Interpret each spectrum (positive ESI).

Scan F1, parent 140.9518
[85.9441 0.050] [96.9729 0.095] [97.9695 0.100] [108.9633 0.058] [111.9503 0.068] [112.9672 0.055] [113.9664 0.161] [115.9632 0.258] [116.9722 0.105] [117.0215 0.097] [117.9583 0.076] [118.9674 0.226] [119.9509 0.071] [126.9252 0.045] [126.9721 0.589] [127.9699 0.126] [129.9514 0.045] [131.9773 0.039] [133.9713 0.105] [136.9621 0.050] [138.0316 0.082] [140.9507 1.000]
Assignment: Reads as inorganic or metal-containing ion. Eluted at 13.3 min.

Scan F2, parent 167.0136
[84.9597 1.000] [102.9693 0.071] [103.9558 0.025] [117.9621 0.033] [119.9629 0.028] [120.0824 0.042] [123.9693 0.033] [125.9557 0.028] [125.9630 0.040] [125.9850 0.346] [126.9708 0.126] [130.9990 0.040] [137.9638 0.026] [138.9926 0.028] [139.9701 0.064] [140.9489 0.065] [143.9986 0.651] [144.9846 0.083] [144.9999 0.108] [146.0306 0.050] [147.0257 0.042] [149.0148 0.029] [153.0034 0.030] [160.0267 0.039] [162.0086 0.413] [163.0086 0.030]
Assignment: Reads as inorganic or metal-containing ion. Eluted at 13.3 min.

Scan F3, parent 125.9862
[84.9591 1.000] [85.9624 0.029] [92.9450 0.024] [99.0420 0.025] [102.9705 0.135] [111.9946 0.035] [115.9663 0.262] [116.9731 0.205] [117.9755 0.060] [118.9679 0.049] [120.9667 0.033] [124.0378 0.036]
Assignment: Reads as inorganic or metal-containing ion. Eluted at 13.4 min.

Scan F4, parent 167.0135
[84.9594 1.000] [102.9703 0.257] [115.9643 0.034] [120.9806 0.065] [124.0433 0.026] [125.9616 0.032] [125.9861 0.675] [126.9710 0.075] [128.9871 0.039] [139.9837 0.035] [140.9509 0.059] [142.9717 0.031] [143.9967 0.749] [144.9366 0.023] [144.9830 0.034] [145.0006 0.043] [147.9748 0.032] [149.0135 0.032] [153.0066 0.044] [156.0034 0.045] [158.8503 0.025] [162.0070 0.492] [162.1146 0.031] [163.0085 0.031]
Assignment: Reads as inorganic or metal-containing ion. Eluted at 13.4 min.

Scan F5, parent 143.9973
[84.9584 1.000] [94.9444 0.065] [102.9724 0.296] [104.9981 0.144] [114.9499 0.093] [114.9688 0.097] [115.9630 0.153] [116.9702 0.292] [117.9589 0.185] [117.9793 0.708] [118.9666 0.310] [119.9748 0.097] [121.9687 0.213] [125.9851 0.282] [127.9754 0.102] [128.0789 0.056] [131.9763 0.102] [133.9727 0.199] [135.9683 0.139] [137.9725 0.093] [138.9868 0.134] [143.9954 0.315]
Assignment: Reads as inorganic or metal-containing ion. Eluted at 13.4 min.

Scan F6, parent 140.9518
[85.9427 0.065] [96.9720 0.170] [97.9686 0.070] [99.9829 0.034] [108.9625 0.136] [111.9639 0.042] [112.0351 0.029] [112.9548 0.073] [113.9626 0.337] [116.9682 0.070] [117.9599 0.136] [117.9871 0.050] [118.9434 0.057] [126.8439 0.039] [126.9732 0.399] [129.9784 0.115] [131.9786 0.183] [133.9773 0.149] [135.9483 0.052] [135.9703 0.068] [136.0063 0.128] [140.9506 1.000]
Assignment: Reads as inorganic or metal-containing ion. A better scan would help confirm this. Eluted at 13.4 min.

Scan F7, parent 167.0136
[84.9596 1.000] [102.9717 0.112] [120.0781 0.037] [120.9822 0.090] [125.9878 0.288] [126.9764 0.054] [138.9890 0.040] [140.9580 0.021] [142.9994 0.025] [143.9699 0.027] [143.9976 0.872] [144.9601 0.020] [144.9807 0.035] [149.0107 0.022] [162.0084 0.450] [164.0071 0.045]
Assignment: Reads as inorganic or metal-containing ion. Eluted at 13.4 min.

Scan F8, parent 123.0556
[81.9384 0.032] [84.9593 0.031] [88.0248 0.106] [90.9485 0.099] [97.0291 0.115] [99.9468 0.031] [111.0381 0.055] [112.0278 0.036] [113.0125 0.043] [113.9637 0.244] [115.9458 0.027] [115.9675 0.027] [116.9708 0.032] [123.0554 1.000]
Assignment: Best ion formula, uncertain: C6H7N2O+. Eluted at 13.4 min.

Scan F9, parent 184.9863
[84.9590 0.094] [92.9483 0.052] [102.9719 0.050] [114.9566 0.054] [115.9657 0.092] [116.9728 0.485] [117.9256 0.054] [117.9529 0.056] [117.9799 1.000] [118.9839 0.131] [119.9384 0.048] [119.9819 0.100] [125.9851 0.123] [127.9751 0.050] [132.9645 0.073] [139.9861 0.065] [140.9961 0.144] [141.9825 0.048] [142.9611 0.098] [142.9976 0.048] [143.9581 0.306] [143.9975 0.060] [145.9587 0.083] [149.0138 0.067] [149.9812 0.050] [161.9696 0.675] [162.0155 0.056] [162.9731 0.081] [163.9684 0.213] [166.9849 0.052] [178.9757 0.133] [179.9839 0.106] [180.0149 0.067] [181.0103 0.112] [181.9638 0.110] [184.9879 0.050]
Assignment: Reads as inorganic or metal-containing ion. Eluted at 13.4 min.

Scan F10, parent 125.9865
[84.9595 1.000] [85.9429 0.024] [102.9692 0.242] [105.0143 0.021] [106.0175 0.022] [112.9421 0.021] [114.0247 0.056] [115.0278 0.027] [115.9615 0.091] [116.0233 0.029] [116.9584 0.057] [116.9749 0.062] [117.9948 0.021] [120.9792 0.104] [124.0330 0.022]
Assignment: Probably not a sample metabolite as such: calcium adduct ion, CaC3H4NO2+. Eluted at 13.4 min.

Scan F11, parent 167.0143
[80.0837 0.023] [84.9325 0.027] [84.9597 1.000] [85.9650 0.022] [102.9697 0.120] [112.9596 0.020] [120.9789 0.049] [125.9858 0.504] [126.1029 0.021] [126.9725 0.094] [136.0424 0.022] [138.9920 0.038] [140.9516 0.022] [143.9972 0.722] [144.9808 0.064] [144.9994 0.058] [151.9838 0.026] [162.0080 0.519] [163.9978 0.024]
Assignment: Probably not a sample metabolite as such: manganese adduct ion, MnC6H10NO+. Eluted at 13.4 min.

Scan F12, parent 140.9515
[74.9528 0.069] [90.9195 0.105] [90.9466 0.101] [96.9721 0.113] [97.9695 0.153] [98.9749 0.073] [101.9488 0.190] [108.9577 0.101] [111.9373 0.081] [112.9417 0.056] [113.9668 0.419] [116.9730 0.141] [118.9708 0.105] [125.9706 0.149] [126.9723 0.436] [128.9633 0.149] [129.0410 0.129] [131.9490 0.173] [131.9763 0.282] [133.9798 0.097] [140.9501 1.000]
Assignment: Reads as inorganic or metal-containing ion. A better scan would help confirm this. Eluted at 13.4 min.

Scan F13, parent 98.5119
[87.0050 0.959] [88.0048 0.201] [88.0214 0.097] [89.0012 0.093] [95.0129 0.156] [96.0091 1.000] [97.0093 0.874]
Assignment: No confident match or formula. Eluted at 13.4 min.

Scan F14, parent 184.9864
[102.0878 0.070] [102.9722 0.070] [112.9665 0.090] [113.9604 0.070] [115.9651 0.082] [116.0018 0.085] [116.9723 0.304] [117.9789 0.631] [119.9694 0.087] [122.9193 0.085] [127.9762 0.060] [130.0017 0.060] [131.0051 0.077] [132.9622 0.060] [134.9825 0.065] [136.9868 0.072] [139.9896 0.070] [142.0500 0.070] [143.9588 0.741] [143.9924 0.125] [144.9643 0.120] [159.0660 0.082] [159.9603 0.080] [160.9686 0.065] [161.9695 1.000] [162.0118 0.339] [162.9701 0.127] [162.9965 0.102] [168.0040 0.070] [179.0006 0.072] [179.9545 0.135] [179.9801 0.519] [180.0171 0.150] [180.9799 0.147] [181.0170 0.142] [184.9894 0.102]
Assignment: Reads as inorganic or metal-containing ion. A better scan would help confirm this. Eluted at 13.4 min.

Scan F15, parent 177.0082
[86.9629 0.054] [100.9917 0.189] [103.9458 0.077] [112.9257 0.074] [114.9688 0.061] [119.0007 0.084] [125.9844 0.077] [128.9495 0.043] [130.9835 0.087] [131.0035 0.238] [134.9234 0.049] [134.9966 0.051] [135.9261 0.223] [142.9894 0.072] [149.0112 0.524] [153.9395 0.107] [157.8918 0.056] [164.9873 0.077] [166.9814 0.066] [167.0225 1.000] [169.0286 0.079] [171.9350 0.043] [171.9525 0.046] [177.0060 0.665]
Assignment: Reads as metal adduct ion. A better scan would help confirm this. Eluted at 13.4 min.

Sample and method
Organism: Mus musculus
Instrument: maXis
Title: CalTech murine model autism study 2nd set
